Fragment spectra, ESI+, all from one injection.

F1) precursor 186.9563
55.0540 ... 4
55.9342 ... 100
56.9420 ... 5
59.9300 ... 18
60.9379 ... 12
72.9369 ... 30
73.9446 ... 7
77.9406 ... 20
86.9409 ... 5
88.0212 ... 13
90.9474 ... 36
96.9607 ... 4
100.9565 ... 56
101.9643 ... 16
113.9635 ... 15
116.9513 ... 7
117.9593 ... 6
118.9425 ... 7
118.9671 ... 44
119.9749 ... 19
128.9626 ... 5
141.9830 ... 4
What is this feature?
Likely inorganic or metal-containing ion. Elutes at 630 s.

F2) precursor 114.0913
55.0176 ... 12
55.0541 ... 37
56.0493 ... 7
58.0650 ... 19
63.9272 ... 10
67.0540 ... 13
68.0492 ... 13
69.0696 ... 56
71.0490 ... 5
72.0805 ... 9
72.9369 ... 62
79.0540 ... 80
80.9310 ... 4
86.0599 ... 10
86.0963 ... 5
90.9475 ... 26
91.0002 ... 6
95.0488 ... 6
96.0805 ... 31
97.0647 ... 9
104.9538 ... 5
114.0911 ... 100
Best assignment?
C6H12NO+; most likely C6H11NO as [M+H]+. No structure assigned. Elutes at 631 s.
Annotated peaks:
- 55.0176: C3H3O+
- 55.0541: C4H7+
- 56.0493: C3H6N+
- 58.0650: C3H8N+
- 67.0540: C5H7+
- 68.0492: C4H6N+
- 69.0696: C5H9+
- 71.0490: C4H7O+
- 72.0805: C4H10N+
- 79.0540: C6H7+
- 86.0599: C4H8NO+
- 86.0963: C5H12N+
- 96.0805: C6H10N+
- 97.0647: C6H9O+
- 114.0911: C6H12NO+ (precursor)
Structure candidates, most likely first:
- Caprolactam, OC1=NCCCCC1 as [M+H]+ 0.12
- Aminocaproic acid, NCCCCCC(=O)O as [M+H-H2O]+ 0.04
- Leucine, CC(C)CC(N)C(=O)O as [M+H-H2O]+ 0.04
- 3-iminohexan-2-one, CCCC(=N)C(C)=O as [M+H]+ 0.03
- other 0.77

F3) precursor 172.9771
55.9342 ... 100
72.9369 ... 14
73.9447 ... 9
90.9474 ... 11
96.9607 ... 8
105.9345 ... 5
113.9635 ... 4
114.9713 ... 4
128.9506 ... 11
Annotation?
Likely inorganic or metal-containing ion. Elutes at 631 s.

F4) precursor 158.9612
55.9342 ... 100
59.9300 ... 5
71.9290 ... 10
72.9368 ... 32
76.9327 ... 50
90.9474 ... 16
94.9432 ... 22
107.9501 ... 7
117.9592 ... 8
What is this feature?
Likely inorganic or metal-containing ion. Elutes at 632 s.

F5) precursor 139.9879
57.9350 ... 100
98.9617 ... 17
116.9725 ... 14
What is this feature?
Likely inorganic or metal-containing ion. Elutes at 632 s.

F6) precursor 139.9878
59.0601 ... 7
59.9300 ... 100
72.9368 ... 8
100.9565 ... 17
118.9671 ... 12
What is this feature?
Likely inorganic or metal-containing ion. Elutes at 634 s.

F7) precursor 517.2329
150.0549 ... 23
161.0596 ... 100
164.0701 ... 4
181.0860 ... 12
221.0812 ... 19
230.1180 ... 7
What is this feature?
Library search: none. Tentative formulas, best first: C30H33N2O6+ (93% of fragment height); C22H37N4O8S+ (97% of fragment height). Elutes at 634 s.

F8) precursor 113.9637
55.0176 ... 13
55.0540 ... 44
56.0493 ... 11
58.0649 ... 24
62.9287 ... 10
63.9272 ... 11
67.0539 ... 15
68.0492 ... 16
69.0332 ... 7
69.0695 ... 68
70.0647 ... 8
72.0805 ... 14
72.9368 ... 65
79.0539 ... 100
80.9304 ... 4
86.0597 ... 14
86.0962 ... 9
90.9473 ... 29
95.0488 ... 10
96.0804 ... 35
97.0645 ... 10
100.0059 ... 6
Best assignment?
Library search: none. No formula scored well. Elutes at 639 s.

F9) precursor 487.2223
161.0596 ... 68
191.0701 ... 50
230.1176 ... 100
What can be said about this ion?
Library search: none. Tentative formulas, best first: C29H31N2O5+ (95% of fragment height). Top candidate: [M+H]+ of C29H30N2O5. If C29H31N2O5+: fragments: 230.1176 C14H16NO2+, 191.0701 C11H11O3+, 161.0596 C10H9O2+. Elutes at 639 s.

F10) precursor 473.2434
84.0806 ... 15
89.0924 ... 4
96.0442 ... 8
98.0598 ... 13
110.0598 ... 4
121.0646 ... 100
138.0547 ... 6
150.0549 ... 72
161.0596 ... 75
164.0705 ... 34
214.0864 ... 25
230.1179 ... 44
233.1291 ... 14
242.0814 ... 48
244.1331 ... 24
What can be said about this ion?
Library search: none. Tentative formulas, best first: C29H33N2O4+ (91% of fragment height). Top candidate: [M+H]+ of C29H32N2O4. If C29H33N2O4+: assigned ions: 244.1331 C15H18NO2+, 242.0814 C14H12NO3+, 230.1179 C14H16NO2+, 214.0864 C13H12NO2+, 164.0705 C9H10NO2+, 161.0596 C10H9O2+, 150.0549 C8H8NO2+, 138.0547 C7H8NO2+, 121.0646 C8H9O+, 110.0598 C6H8NO+, 98.0598 C5H8NO+, 96.0442 C5H6NO+, 84.0806 C5H10N+. Elutes at 639 s.

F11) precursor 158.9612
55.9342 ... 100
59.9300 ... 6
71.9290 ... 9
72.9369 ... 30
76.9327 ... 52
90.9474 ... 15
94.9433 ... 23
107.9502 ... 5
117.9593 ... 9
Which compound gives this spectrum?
Likely inorganic or metal-containing ion. Elutes at 640 s.

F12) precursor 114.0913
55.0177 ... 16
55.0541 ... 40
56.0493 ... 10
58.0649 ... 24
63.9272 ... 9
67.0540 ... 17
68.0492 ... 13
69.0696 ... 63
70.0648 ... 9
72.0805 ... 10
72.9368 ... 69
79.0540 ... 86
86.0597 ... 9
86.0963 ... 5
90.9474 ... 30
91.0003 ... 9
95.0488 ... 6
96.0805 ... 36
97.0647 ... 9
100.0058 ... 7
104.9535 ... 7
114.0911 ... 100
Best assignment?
C6H12NO+; most likely C6H11NO as [M+H]+. No structure assigned. Elutes at 641 s.
Annotated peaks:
- 55.0177: C3H3O+
- 55.0541: C4H7+
- 56.0493: C3H6N+
- 58.0649: C3H8N+
- 67.0540: C5H7+
- 68.0492: C4H6N+
- 69.0696: C5H9+
- 70.0648: C4H8N+
- 72.0805: C4H10N+
- 79.0540: C6H7+
- 86.0597: C4H8NO+
- 86.0963: C5H12N+
- 96.0805: C6H10N+
- 97.0647: C6H9O+
- 114.0911: C6H12NO+ (precursor)
Structure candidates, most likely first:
- Caprolactam, OC1=NCCCCC1 as [M+H]+ 0.12
- Aminocaproic acid, NCCCCCC(=O)O as [M+H-H2O]+ 0.04
- Leucine, CC(C)CC(N)C(=O)O as [M+H-H2O]+ 0.04
- 3-iminohexan-2-one, CCCC(=N)C(C)=O as [M+H]+ 0.03
- other 0.77

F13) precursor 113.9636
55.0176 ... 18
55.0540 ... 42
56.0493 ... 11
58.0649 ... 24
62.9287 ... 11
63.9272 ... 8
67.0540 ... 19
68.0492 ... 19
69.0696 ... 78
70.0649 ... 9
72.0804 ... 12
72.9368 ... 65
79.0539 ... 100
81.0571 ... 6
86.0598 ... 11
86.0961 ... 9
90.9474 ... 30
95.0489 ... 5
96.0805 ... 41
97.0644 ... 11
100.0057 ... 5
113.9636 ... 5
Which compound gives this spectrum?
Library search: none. No formula scored well. Elutes at 642 s.

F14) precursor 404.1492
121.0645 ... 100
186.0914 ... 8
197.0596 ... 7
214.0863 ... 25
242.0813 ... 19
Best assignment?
Tentative composition C24H22NO5+. Elutes at 642 s.
Annotated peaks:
- 121.0645: C8H9O+
- 186.0914: C12H12NO+
- 197.0596: C13H9O2+
- 214.0863: C13H12NO2+
- 242.0813: C14H12NO3+

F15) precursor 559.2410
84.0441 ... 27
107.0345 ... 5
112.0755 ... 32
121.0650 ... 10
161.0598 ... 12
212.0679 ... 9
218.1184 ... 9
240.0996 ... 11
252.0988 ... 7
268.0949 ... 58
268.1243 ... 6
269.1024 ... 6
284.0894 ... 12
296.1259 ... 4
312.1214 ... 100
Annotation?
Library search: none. No formula scored well. Small ions: 121.0650 C8H9O+, 112.0755 C6H10NO+, 84.0441 C4H6NO+. Often a marker: 84.0441 (glutamate or glutamine fragment); isomers are possible. Elutes at 642 s.

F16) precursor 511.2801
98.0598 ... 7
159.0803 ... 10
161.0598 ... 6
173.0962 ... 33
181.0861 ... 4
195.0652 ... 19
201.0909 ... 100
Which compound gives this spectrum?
Tentative composition C29H39N2O6+. Elutes at 643 s.
Annotated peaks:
- 98.0598: C5H8NO+
- 159.0803: C11H11O+
- 161.0598: C10H9O2+
- 173.0962: C12H13O+
- 181.0861: C10H13O3+
- 195.0652: C10H11O4+
- 201.0909: C13H13O2+

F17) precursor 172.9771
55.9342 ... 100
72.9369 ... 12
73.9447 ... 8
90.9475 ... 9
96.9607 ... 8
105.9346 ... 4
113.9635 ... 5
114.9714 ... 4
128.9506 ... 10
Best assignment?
Likely inorganic or metal-containing ion. Elutes at 643 s.

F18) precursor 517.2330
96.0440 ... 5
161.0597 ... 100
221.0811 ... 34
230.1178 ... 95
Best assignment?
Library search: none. Tentative formulas, best first: C30H33N2O6+ (87% of fragment height); C22H37N4O8S+ (96% of fragment height). If C30H33N2O6+: fragments: 230.1178 C14H16NO2+, 221.0811 C12H13O4+, 161.0597 C10H9O2+, 96.0440 C5H6NO+. Elutes at 644 s.

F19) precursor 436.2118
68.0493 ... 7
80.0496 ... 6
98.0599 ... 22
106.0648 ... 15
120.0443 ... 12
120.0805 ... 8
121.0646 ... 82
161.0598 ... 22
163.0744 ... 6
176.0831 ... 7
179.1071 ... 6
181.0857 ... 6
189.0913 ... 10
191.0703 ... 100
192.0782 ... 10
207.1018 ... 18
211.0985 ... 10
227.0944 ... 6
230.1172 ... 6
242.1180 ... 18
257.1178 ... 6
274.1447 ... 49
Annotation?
C26H30NO5+; most likely C26H29NO5 as [M+H]+. No structure assigned. Elutes at 646 s.
Annotated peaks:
- 68.0493: C4H6N+
- 80.0496: C5H6N+
- 98.0599: C5H8NO+
- 106.0648: C7H8N+
- 120.0443: C7H6NO+
- 120.0805: C8H10N+
- 121.0646: C8H9O+
- 161.0598: C10H9O2+
- 163.0744: C10H11O2+
- 179.1071: C11H15O2+
- 181.0857: C10H13O3+
- 189.0913: C12H13O2+
- 191.0703: C11H11O3+
- 192.0782: C11H12O3+•
- 207.1018: C12H15O3+
- 230.1172: C14H16NO2+
- 242.1180: C15H16NO2+
Structure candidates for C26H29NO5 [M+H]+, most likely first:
- COc1ccc(C=C2C(=O)C(=Cc3ccc(OC)cc3OC)C3CCC2N3C)c(OC)c1 0.07
- COc1ccc(OC)c(C=CC(=O)N2CCC3(CC2)CC(=O)c2cc(C)cc(C)c2O3)c1 0.06
- COc1ccc(C=CC(=O)N2CCC3(CC2)CC(=O)c2c(C)cc(C)cc2O3)c(OC)c1 0.04
- COc1ccc(OC)c(C=CC(=O)N2CCC3(CC2)CC(=O)c2ccc(C)c(C)c2O3)c1 0.04
- COc1ccc(C=CC(=O)N2CCC3(CC2)CC(=O)c2cc(C)cc(C)c2O3)cc1OC 0.04
- other 0.75

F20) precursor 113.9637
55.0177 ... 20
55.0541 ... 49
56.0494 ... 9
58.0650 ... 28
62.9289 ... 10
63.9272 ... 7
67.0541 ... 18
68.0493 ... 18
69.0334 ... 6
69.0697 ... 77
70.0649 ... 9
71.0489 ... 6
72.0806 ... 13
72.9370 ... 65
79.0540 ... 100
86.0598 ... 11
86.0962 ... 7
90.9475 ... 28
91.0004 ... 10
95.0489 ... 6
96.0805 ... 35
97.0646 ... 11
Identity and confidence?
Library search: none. No formula scored well. Elutes at 647 s.

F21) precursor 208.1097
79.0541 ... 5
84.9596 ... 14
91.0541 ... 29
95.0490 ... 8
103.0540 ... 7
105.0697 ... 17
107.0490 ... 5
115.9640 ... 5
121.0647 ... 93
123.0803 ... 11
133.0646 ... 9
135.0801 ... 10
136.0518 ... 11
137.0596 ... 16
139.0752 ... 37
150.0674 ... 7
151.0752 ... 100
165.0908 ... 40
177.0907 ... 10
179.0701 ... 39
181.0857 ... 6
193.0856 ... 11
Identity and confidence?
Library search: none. Tentative formulas, best first: C8H19NO3P+ (93% of fragment height). If C8H19NO3P+: peaks explained: 105.0697 C8H9+, 103.0540 C8H7+, 91.0541 C7H7+, 79.0541 C6H7+. Elutes at 647 s.

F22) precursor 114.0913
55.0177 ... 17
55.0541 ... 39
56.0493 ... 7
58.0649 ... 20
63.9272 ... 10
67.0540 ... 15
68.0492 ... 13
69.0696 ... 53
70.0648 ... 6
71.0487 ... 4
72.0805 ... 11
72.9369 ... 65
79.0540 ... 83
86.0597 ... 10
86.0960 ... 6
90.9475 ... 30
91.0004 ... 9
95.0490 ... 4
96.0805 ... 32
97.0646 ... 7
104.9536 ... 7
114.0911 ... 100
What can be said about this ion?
C6H12NO+; most likely C6H11NO as [M+H]+. No structure assigned. Elutes at 648 s.
Annotated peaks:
- 55.0177: C3H3O+
- 55.0541: C4H7+
- 56.0493: C3H6N+
- 58.0649: C3H8N+
- 67.0540: C5H7+
- 68.0492: C4H6N+
- 69.0696: C5H9+
- 70.0648: C4H8N+
- 71.0487: C4H7O+
- 72.0805: C4H10N+
- 79.0540: C6H7+
- 86.0597: C4H8NO+
- 86.0960: C5H12N+
- 96.0805: C6H10N+
- 97.0646: C6H9O+
- 114.0911: C6H12NO+ (precursor)
Structure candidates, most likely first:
- Caprolactam, OC1=NCCCCC1 as [M+H]+ 0.12
- Aminocaproic acid, NCCCCCC(=O)O as [M+H-H2O]+ 0.04
- Leucine, CC(C)CC(N)C(=O)O as [M+H-H2O]+ 0.04
- 3-iminohexan-2-one, CCCC(=N)C(C)=O as [M+H]+ 0.03
- other 0.77

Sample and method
Sample origin: Piper
MS platform: Orbitrap ID-X
Preparation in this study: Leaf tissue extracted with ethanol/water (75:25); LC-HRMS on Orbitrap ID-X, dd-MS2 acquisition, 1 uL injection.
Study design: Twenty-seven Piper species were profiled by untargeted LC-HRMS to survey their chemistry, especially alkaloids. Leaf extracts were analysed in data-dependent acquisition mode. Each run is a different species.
This injection: method: LC-HRMS Orbitrap ID-X, dd-MS2, 1 uL injection; extract: ethanol/water 75:25; material: leaf
Title: Piper Plants LC-HRMS Screening
